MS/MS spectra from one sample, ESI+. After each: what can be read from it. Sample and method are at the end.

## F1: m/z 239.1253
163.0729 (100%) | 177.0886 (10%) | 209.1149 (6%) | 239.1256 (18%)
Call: Formula: undetermined. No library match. Elutes at 4.1 min.

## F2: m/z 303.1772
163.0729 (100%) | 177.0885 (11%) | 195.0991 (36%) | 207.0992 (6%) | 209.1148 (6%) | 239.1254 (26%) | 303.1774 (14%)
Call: Formula: undetermined. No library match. Elutes at 4.2 min.

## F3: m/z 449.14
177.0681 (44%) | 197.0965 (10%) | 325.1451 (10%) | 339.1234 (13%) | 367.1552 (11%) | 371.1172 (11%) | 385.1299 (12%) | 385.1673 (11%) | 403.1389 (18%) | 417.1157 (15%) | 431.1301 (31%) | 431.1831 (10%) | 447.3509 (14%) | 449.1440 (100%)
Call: Formula: undetermined. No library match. Elutes at 4.3 min.

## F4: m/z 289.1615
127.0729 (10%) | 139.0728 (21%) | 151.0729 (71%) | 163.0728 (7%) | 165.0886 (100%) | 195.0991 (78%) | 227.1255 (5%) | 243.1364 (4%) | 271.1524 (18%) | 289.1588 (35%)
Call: Formula: undetermined. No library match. Elutes at 4.4 min.

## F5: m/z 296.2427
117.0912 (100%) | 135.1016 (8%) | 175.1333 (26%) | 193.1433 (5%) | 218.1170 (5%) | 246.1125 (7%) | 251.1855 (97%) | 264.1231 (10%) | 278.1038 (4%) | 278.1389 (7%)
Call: Fragments with one fitting formula: 135.1016 C6H15O3+. Formula: undetermined. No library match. Elutes at 4.4 min.

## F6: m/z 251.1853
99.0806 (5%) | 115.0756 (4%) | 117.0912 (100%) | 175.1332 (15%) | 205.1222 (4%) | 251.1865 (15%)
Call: Fragments with one fitting formula: 117.0912 C6H13O2+. Formula: undetermined. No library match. Elutes at 4.4 min.

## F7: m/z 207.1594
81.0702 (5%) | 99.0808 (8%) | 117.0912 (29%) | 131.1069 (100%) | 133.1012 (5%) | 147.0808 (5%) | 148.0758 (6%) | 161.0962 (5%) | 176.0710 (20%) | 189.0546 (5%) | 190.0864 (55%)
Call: Fragments with one fitting formula: 131.1069 C7H15O2+, 117.0912 C6H13O2+. Formula: undetermined. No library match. Elutes at 4.4 min.

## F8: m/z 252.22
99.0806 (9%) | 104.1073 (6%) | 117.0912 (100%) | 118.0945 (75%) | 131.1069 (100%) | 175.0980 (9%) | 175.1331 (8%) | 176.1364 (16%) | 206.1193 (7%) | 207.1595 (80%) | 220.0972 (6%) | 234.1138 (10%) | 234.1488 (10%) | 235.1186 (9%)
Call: Formula: undetermined. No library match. Elutes at 4.4 min.

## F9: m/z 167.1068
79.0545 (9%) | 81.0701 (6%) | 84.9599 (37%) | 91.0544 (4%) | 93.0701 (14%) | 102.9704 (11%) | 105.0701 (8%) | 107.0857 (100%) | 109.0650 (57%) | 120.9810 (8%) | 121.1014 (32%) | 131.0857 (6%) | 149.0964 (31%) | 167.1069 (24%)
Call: Fragments with one fitting formula: 149.0964 C10H13O+, 121.1014 C9H13+, 109.0650 C7H9O+, 107.0857 C8H11+, 105.0701 C8H9+, 93.0701 C7H9+, 81.0701 C6H9+, 79.0545 C6H7+. Formula: undetermined. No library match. Elutes at 4.5 min.

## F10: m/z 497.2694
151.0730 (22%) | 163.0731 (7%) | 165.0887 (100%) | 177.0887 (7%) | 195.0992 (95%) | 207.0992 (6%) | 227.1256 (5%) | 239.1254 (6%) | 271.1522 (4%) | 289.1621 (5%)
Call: Formula: undetermined. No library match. Elutes at 4.6 min.

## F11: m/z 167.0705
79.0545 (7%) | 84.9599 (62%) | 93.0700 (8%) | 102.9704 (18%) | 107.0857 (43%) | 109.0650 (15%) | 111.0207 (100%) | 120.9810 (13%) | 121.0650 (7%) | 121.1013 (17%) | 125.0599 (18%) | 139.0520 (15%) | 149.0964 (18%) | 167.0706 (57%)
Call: Fragments with one fitting formula: 125.0599 C7H9O2+, 121.0650 C8H9O+, 109.0650 C7H9O+, 107.0857 C8H11+, 93.0700 C7H9+, 79.0545 C6H7+. Formula: undetermined. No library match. Elutes at 4.6 min.

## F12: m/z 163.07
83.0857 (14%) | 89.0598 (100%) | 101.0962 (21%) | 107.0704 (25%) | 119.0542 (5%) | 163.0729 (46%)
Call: Fragments with one fitting formula: 107.0704 C4H11O3+, 89.0598 C4H9O2+. Possible markers: 89.0598 (polyethylene glycol unit). Formula: undetermined. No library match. Elutes at 4.8 min.

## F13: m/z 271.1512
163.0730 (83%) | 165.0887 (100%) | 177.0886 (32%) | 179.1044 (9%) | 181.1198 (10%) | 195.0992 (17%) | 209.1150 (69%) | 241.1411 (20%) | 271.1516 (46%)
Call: Formula: undetermined. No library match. Elutes at 4.8 min.

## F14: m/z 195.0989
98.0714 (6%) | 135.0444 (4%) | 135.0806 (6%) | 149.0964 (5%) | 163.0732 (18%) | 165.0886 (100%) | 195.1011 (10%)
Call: Fragments with one fitting formula: 98.0714 C4H8N3+. Formula: undetermined. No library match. Elutes at 4.8 min.

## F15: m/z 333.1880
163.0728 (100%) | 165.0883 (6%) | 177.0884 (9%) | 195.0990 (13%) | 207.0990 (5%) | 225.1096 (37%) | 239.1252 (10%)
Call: Formula: undetermined. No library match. Elutes at 4.8 min.

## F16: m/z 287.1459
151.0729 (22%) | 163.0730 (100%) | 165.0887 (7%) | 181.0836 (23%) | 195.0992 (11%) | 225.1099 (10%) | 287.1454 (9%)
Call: Formula: undetermined. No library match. Elutes at 4.9 min.

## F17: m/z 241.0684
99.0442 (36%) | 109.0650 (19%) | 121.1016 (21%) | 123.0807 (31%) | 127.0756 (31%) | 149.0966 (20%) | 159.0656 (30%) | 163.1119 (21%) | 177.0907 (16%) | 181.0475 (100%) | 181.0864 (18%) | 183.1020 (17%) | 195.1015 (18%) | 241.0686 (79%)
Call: Fragments with one fitting formula: 159.0656 C7H11O4+, 127.0756 C7H11O2+, 109.0650 C7H9O+, 99.0442 C5H7O2+. Formula: undetermined. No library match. Elutes at 4.9 min.

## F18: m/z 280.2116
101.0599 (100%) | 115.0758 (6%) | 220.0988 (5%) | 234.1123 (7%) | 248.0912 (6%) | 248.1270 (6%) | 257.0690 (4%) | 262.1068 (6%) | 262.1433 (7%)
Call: Formula: undetermined. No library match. Elutes at 5.0 min.

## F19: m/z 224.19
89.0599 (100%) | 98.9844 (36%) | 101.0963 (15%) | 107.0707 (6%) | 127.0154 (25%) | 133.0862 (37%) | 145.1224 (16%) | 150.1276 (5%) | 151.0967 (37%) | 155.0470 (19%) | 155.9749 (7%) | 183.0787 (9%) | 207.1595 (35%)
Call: Fragments with one fitting formula: 150.1276 C10H16N+. Formula: undetermined. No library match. Elutes at 5.3 min.

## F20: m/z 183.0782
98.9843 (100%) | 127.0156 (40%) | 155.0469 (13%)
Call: Formula: undetermined. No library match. Elutes at 5.3 min.

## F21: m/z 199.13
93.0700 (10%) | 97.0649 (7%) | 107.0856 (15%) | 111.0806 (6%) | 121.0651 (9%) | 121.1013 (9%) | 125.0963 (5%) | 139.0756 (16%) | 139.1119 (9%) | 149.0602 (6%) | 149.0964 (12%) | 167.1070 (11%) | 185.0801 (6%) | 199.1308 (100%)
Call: Fragments with one fitting formula: 125.0963 C8H13O+. Formula: undetermined. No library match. Elutes at 5.3 min.

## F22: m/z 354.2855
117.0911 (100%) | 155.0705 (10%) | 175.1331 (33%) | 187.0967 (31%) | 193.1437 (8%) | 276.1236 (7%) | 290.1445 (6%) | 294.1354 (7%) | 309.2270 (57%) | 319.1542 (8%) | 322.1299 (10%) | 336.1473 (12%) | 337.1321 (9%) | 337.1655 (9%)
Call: Fragments with one fitting formula: 117.0911 C6H13O2+. Formula: undetermined. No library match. Elutes at 5.4 min.

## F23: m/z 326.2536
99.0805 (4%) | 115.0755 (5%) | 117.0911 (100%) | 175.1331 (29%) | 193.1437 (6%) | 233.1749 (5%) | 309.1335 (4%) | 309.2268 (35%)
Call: Fragments with one fitting formula: 117.0911 C6H13O2+, 115.0755 C6H11O2+. Formula: undetermined. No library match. Elutes at 5.4 min.

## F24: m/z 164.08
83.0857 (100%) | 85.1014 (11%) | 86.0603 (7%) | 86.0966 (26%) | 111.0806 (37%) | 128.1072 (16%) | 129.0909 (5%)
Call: Fragments with one fitting formula: 111.0806 C7H11O+, 86.0603 C4H8NO+, 85.1014 C6H13+. Formula: undetermined. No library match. Elutes at 5.4 min.

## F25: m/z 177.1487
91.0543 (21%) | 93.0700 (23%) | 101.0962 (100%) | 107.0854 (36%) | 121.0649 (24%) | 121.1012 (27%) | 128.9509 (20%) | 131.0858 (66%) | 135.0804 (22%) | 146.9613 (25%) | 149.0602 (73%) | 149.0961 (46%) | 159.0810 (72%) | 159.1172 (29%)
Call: Fragments with one fitting formula: 101.0962 C6H13O+. Formula: undetermined. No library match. Elutes at 5.5 min.

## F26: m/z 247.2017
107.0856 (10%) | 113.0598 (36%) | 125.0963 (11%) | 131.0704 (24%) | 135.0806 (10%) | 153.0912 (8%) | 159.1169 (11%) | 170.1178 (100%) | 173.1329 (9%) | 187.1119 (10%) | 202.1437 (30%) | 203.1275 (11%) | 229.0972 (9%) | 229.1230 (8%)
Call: Fragments with one fitting formula: 131.0704 C6H11O3+, 125.0963 C8H13O+. Formula: undetermined. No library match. Elutes at 5.5 min.

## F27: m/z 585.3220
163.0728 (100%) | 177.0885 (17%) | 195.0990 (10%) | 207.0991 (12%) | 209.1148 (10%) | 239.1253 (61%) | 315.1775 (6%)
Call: Formula: undetermined. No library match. Elutes at 5.6 min.

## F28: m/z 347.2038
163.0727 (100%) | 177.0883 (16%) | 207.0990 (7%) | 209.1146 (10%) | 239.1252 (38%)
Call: Formula: undetermined. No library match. Elutes at 5.7 min.

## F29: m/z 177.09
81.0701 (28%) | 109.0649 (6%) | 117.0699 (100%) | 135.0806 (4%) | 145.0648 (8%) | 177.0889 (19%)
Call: Fragments with one fitting formula: 117.0699 C9H9+, 109.0649 C7H9O+, 81.0701 C6H9+. Formula: undetermined. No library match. Elutes at 5.7 min.

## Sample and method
Source given for the study: environmental samples
Acquired on: Q Exactive
Sample: method: C18 reverse phase, positive ESI, Q Exactive; latitude and longitude as deposited: 34.85 N, 121.40 W
Title: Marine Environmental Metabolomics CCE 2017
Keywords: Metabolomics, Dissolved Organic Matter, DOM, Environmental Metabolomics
